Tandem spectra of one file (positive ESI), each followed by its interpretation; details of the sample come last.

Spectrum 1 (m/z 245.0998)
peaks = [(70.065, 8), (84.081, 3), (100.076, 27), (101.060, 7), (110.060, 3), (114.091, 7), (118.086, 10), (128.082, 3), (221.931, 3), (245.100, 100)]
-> By mass alone: 128.082 C5H10N3O+, 114.091 C6H12NO+, 110.060 C6H8NO+, 101.060 C5H9O2+, 100.076 C5H10NO+, 84.081 C5H10N+, 70.065 C4H8N+. Possible markers: 70.065 (proline immonium). RT 26 s.

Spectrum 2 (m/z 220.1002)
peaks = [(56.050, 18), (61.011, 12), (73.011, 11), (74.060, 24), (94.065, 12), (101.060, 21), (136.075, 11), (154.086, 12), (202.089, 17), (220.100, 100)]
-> Ion C9H18NO3S+, likely [M+H]+ of C9H17NO3S; structure open. Class: Carboxylic acids and derivatives. RT 21 s.
Peaks: m/z 56.050 C3H6N+; m/z 61.011 C2H5S+; m/z 73.011 C3H5S+; m/z 74.060 C3H8NO+; m/z 94.065 C6H8N+; m/z 101.060 C5H9O2+; m/z 136.075 C8H10NO+; m/z 154.086 C8H12NO2+; m/z 202.089 C9H16NO2S+; m/z 220.100 precursor

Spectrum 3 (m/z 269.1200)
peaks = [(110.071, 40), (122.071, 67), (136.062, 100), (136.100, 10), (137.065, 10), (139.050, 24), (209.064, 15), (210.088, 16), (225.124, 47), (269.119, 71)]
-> By mass alone: 136.062 C5H6N5+, 110.071 C5H8N3+. Possible markers: 136.062 (protonated adenine), 110.071 (histidine immonium). RT 21 s.

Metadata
Organism or sample type: Rattus norvegicus
MS platform: Q Exactive
Study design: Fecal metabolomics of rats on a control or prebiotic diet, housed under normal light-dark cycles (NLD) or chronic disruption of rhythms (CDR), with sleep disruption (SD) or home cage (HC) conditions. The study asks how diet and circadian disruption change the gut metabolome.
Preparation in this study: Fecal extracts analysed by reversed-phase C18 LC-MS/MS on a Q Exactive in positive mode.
Setting: normal light-dark cycle
Treatment: control diet
Material: feces
Dataset: ONR Primary - Rat - fecal
Tags: ONR, Stool, metabolomics, sleep, GNPS
MassIVE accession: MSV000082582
